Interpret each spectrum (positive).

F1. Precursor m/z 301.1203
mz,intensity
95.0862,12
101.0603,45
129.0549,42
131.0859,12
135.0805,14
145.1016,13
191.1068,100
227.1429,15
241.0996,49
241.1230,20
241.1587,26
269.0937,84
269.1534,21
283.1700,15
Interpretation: Reads as calcium adduct ion (CaC12H23NO5+). Estimated probability 0.57. It comes off at 602 s.

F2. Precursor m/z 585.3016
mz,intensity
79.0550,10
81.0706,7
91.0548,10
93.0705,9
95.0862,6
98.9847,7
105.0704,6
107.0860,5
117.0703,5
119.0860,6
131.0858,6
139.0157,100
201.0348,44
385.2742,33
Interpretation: Ion formula probably C29H47NO9P+. The selected precursor is its M+1 isotope peak. Estimated probability 0.59. It comes off at 597 s.

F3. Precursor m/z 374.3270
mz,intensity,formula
81.0706,5,C6H9+
84.0815,7,C5H10N+
85.0291,10,C4H5O2+
91.0548,7,C7H7+
93.0706,5,C7H9+
95.0860,6,C7H11+
119.0860,5,C9H11+
121.1015,6,C9H13+
148.0430,6,
255.2321,100,C16H31O2+
302.2846,30,C21H36N+ (loss of H8O4)
338.2610,7,
339.1924,5,
374.3244,25,precursor
Interpretation: Ion formula probably C21H44NO4+. Estimated probability 0.78. It comes off at 595 s.

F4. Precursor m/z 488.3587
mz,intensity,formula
81.0705,3,
86.0971,4,C5H12N+
95.0863,4,
104.1075,100,C5H14NO+
132.1022,19,C6H14NO2+
303.2093,4,
488.3587,93,precursor
Interpretation: Likely CCCCCCC=CCCCCCCCC(=O)OCC(O)COC(OCC[N+](C)(C)C)C(=O)[O-] or a close isomer (C26H49NO7, [M+H]+). Estimated probability 0.73. It comes off at 599 s.
Candidates for C26H49NO7 [M+H]+, with the chance of each: CCCCCCC=CCCCCCCCC(=O)OCC(O)COC(OCC[N+](C)(C)C)C(=O)[O-] (0.73); none of these (0.27)

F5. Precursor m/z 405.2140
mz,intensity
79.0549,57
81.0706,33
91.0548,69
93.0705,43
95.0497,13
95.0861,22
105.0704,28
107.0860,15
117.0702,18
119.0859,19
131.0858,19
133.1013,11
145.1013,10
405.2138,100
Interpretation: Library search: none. Formula candidates: C26H27F2N2+, score 0.26; C20H29N4O5+, score 0.17. Fragments with one fitting formula: 145.1013 C11H13+, 133.1013 C10H13+, 131.0858 C10H11+, 119.0859 C9H11+, 117.0702 C9H9+, 107.0860 C8H11+, 105.0704 C8H9+, 95.0861 C7H11+, 95.0497 C6H7O+, 93.0705 C7H9+, 91.0548 C7H7+, 81.0706 C6H9+, 79.0549 C6H7+. Often a marker: 91.0548 (benzyl or tropylium); isomers are possible. It comes off at 606 s.

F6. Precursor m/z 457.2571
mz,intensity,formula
81.0706,10,C6H9+
95.0498,6,C6H7O+
95.0861,14,C7H11+
98.9848,7,H4O4P+
105.0704,6,C8H9+
107.0860,9,C8H11+
109.1018,11,C8H13+
119.0859,7,C9H11+
121.1017,8,C9H13+
135.0807,6,C9H11O+
145.1012,7,C11H13+
155.0109,11,C3H8O5P+
285.2428,100,C17H33O3+
421.2354,6,C20H38O7P+ (loss of 2 H2O)
Interpretation: Probably LPG 14:0, C20H41O9P, as [M+H]+. Estimated probability 0.84. It comes off at 593 s.

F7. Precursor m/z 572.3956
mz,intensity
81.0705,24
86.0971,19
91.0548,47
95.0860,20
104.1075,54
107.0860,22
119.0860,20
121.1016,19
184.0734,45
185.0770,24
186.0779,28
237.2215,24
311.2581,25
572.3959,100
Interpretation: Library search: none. Formula: undetermined. Fragments with one fitting formula: 121.1016 C9H13+, 119.0860 C9H11+, 107.0860 C8H11+, 104.1075 C5H14NO+, 95.0860 C7H11+, 91.0548 C7H7+, 86.0971 C5H12N+, 81.0705 C6H9+. Often a marker: 104.1075 (choline), 91.0548 (benzyl or tropylium); isomers are possible. It comes off at 599 s.

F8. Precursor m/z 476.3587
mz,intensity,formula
86.0971,3,
104.1075,81,C5H14NO+
132.1021,16,C6H14NO2+
192.1232,5,C8H18NO4+
285.2425,3,
476.3584,100,precursor
Interpretation: C25H50NO7+; most likely C25H49NO7 as [M+H]+. No structure assigned. Estimated probability 0.72. It comes off at 603 s.
Candidates for C25H49NO7 [M+H]+, with the chance of each: CCCCCCCCCCCCCCC(=O)OCC(O)COC(OCC[N+](C)(C)C)C(=O)[O-] (0.46); none of these (0.54)

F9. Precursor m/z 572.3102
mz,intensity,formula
81.0706,32,C6H9+
83.0862,19,C6H11+
95.0861,26,C7H11+
97.1018,16,C7H13+
107.0860,14,C8H11+
121.1015,42,C9H13+
123.1171,19,C9H15+
135.1171,40,C10H15+
149.1327,18,C11H17+
219.2110,68,C16H27+
237.2215,100,C16H29O+
255.2322,22,C16H31O2+
311.2583,97,
329.2690,28,
Interpretation: Probably SQMG 16:1, C25H46O11S, as [M+NH4]+. Estimated probability 0.79. It comes off at 597 s.

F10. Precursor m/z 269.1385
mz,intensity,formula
81.0706,22,C6H9+
95.0862,24,C7H11+
107.0863,16,C8H11+
121.1017,20,C9H13+
145.1013,15,C11H13+
153.0554,16,C8H9O3+
181.0863,22,C10H13O3+ (loss of C4H8O2)
195.1304,21,
209.1178,100,C12H17O3+ (loss of C2H4O2)
209.1339,16,
213.1116,36,
223.1485,19,
237.1115,45,
251.2010,30,
Interpretation: C14H21O5+; most likely C14H20O5 as [M+H]+. No structure assigned. Estimated probability 0.81. It comes off at 605 s.

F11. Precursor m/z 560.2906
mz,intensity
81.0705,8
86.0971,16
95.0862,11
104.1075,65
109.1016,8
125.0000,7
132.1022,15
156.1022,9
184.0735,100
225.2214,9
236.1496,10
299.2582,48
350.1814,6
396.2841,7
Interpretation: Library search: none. Formula: undetermined. Fragments with one fitting formula: 156.1022 C8H14NO2+, 132.1022 C6H14NO2+, 109.1016 C8H13+, 104.1075 C5H14NO+, 95.0862 C7H11+, 86.0971 C5H12N+, 81.0705 C6H9+. Often a marker: 104.1075 (choline); isomers are possible. It comes off at 607 s.

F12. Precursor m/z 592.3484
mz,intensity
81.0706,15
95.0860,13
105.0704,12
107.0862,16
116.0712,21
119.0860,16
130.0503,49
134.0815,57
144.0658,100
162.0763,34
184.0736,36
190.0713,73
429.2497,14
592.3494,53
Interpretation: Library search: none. Formula candidates: C32H50NO9+, score 0.84. If C32H50NO9+: peaks explained: 429.2497 C22H37O8+, 190.0713 C7H12NO5+, 162.0763 C6H12NO4+, 119.0860 C9H11+, 107.0862 C8H11+, 105.0704 C8H9+, 95.0860 C7H11+, 81.0706 C6H9+. It comes off at 602 s.

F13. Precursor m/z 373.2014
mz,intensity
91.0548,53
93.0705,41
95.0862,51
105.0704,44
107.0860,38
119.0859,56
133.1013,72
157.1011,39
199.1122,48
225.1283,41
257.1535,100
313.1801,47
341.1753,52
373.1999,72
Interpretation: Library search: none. Formula: undetermined. Fragments with one fitting formula: 133.1013 C10H13+, 119.0859 C9H11+, 107.0860 C8H11+, 105.0704 C8H9+, 95.0862 C7H11+, 93.0705 C7H9+, 91.0548 C7H7+. Often a marker: 91.0548 (benzyl or tropylium); isomers are possible. It comes off at 608 s.

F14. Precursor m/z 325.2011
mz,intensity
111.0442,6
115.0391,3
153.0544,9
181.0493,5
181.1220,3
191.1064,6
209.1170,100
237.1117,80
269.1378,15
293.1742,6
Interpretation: The ion is C18H29O5+. A better scan would help confirm this. It comes off at 604 s.

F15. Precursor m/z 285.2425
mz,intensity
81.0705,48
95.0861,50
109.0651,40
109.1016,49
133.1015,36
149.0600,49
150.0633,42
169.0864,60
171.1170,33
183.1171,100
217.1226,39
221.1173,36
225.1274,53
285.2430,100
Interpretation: The ion is C17H33O3+. A better scan would help confirm this. It comes off at 599 s.

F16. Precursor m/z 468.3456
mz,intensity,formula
86.0971,10,C5H12N+
104.1075,100,C5H14NO+
125.0002,5,C2H6O4P+
184.0736,15,C5H15NO4P+
302.2844,10,
468.3445,16,precursor
Interpretation: Probably LPC O-15:0, C23H50NO6P, as [M+H]+. Estimated probability 0.74. It comes off at 608 s.

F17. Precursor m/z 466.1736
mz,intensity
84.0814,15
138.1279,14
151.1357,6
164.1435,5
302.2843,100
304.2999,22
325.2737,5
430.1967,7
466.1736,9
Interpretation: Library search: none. Formula: undetermined. Fragments with one fitting formula: 138.1279 C9H16N+, 84.0814 C5H10N+. Often a marker: 84.0814 (lysine or pipecolate immonium); isomers are possible. It comes off at 600 s.

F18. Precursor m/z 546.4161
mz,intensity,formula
81.0707,10,C6H9+
93.0704,10,C7H9+
95.0862,30,C7H11+
105.0704,10,C8H9+
107.0863,11,C8H11+
109.1015,12,C8H13+
121.1016,9,C9H13+
138.0914,14,C8H12NO+
156.1022,100,C8H14NO2+
184.0736,22,C9H12O4+•
364.2496,14,C21H34NO4+
448.1757,54,
528.4058,47,C33H54NO4+ (loss of H2O)
546.4202,20,precursor
Interpretation: C33H56NO5+; most likely C33H55NO5 as [M+H]+. No structure assigned. Estimated probability 0.85. It comes off at 592 s.

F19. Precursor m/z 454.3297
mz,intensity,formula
86.0971,10,C5H12N+
104.1075,100,C5H14NO+
125.0001,6,C2H6O4P+
184.0736,13,C5H15NO4P+
Interpretation: Probably LPC O-14:0, C22H48NO6P, as [M+H]+. Estimated probability 0.74. It comes off at 591 s.

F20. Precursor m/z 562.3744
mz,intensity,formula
86.0971,5,C5H12N+
104.1075,100,C5H14NO+
132.1021,23,C6H14NO2+
178.1077,5,C7H16NO4+
562.3745,65,precursor
Interpretation: [M+H]+ of C32H51NO7; a weak lead is LDGCC 22:6, CCC=CCC=CCC=CCC=CCC=CCC=CCCC(=O)OCC(O)COC(OCC[N+](C)(C)C)C(=O)[O-] or something close to it. Estimated probability 0.67. It comes off at 600 s.
Candidates for C32H51NO7 [M+H]+, with the chance of each: LDGCC 22:6, CCC=CCC=CCC=CCC=CCC=CCC=CCCC(=O)OCC(O)COC(OCC[N+](C)(C)C)C(=O)[O-] (0.67); CCC=CCC=CCC=CCC=CCC=CCC=CCCC(=O)OC(CO)COC(OCC[N+](C)(C)C)C(=O)[O-] (in silico) (0.03); none of these (0.30)

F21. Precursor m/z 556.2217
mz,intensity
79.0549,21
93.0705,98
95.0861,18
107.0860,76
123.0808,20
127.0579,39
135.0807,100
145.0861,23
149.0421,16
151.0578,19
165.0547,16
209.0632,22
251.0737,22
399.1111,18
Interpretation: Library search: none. Formula: undetermined. Fragments with one fitting formula: 145.0861 C7H13O3+, 135.0807 C9H11O+, 123.0808 C8H11O+, 107.0860 C8H11+, 95.0861 C7H11+, 93.0705 C7H9+, 79.0549 C6H7+. It comes off at 603 s.

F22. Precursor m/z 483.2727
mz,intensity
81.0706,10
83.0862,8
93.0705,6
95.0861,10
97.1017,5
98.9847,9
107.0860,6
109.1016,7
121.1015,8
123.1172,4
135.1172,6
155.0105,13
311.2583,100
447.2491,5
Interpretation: The ion is C22H44O9P+. It comes off at 607 s.

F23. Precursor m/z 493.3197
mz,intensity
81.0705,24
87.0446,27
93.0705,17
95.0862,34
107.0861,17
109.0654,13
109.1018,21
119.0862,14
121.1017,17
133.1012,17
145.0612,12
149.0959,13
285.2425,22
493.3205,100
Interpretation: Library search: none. Formula: undetermined. Fragments with one fitting formula: 145.0612 C5H9N2O3+, 121.1017 C9H13+, 119.0862 C9H11+, 109.1018 C8H13+, 109.0654 C7H9O+, 107.0861 C8H11+, 95.0862 C7H11+, 93.0705 C7H9+, 87.0446 C4H7O2+, 81.0705 C6H9+. It comes off at 608 s.

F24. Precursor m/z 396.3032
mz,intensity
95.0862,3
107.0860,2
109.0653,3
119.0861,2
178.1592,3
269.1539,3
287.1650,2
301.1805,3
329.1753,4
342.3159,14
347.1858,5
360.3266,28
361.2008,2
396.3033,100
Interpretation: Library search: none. Formula: undetermined. Fragments with one fitting formula: 119.0861 C9H11+, 109.0653 C7H9O+, 107.0860 C8H11+, 95.0862 C7H11+. It comes off at 592 s.

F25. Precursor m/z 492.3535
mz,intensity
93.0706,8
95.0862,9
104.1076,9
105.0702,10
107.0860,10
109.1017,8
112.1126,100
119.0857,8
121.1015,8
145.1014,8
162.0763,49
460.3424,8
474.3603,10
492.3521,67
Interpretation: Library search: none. Formula candidates: C25H50NO8+, score 0.73. If C25H50NO8+: fragment formulas: 162.0763 C6H12NO4+, 145.1014 C11H13+, 121.1015 C9H13+, 119.0857 C9H11+, 109.1017 C8H13+, 107.0860 C8H11+, 105.0702 C8H9+, 95.0862 C7H11+, 93.0706 C7H9+. It comes off at 598 s.

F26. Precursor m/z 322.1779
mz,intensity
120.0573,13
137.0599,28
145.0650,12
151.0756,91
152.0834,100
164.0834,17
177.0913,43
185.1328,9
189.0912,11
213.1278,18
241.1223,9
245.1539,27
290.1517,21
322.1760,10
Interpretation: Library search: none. Formula candidates: C14H29NO5P+, score 0.15. Precursor loses CH4O to 290.1517. Fragments with one fitting formula: 145.0650 C10H9O+. It comes off at 611 s.

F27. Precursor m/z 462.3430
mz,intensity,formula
86.0971,4,
104.1075,100,C5H14NO+
132.1022,20,C6H14NO2+
462.3430,87,precursor
Interpretation: [M+H]+ of C24H47NO7; a weak lead is LDGCC 14:0, CCCCCCCCCCCCCC(=O)OCC(O)COC(OCC[N+](C)(C)C)C(=O)[O-] or something close to it. Estimated probability 0.63. It comes off at 592 s.
Candidates for C24H47NO7 [M+H]+, with the chance of each: LDGCC 14:0, CCCCCCCCCCCCCC(=O)OCC(O)COC(OCC[N+](C)(C)C)C(=O)[O-] (0.63); none of these (0.37)

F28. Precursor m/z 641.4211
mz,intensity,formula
107.0860,70,C8H11+
119.0859,69,C9H11+
121.1015,69,C9H13+
133.1014,55,C10H13+
145.1013,55,C11H13+
157.1014,73,C12H13+
159.1170,58,C12H15+
165.0912,63,C10H13O2+
171.1171,61,C13H15+
203.1432,69,C14H19O+
215.1435,56,C15H19O+
221.1548,92,C14H21O2+
549.3578,100,
641.4220,89,precursor
Interpretation: The ion is C42H57O5+. Likely class: Prenol lipids. Estimated probability 0.95. It comes off at 613 s.
Candidates for C42H58O6 [M+H-H2O]+, with the chance of each: Fucoxanthin, CC(=O)OC1CC(C)(C)C(=C=CC(C)=CC=CC(C)=CC=CC=C(C)C=CC=C(C)C(=O)CC23OC2(C)CC(O)CC3(C)C)C(C)(O)C1 (0.23); none of these (0.77)

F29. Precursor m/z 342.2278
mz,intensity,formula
107.0859,15,C8H11+
149.0963,46,C10H13O+
191.1069,22,
201.1640,17,C15H21+
223.1326,19,
229.1588,56,C16H21O+
247.1694,37,C16H23O2+ (loss of C2H9NO3)
257.1536,24,
275.1643,100,
279.1958,93,C17H27O3+ (loss of CH5NO2)
293.1747,73,
304.3006,37,
311.1851,20,
325.2015,45,C18H29O5+ (loss of NH3)
Interpretation: C18H32NO5+; most likely C18H28O5 as [M+NH4]+. No structure assigned. Estimated probability 0.98. It comes off at 599 s.

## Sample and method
Source given for the study: environmental samples
Instrument: Q Exactive
Sample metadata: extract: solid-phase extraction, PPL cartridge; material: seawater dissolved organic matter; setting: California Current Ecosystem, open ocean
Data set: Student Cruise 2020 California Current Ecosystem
Keywords: DOM, Ocean, CCE
Repository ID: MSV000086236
